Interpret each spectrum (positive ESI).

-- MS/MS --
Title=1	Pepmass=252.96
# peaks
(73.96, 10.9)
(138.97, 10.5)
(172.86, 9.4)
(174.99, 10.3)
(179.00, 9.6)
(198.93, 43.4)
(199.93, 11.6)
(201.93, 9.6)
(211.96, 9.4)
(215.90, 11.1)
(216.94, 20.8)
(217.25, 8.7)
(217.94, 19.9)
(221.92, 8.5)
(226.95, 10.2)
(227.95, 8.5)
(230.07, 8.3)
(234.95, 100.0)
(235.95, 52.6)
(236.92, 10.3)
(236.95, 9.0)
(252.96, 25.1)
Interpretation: Reads as inorganic or metal-containing ion. (p = 0.65). Retention time: 14.2 min.

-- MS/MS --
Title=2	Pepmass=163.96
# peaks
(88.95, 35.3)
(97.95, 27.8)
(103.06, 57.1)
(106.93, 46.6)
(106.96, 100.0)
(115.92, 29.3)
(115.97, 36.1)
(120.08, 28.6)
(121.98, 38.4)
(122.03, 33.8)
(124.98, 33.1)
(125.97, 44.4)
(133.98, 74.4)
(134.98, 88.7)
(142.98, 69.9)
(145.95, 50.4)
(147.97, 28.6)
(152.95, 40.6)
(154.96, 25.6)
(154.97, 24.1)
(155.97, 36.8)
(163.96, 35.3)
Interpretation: Reads as inorganic or metal-containing ion. (p = 0.65). Retention time: 14.2 min.

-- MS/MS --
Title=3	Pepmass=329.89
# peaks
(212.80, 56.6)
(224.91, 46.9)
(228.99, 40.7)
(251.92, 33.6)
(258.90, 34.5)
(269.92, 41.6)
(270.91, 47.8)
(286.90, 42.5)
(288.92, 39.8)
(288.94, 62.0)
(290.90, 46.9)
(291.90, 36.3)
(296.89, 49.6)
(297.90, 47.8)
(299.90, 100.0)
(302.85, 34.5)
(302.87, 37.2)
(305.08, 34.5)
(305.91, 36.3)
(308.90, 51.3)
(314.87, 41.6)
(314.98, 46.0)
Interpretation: Reads as inorganic or metal-containing ion. (p = 0.65). Retention time: 14.2 min.

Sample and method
Species: Mus musculus
Mass spectrometer: maXis
Material: brain
Project: Autism MIA mouse model 20140808
Tags: proteomics
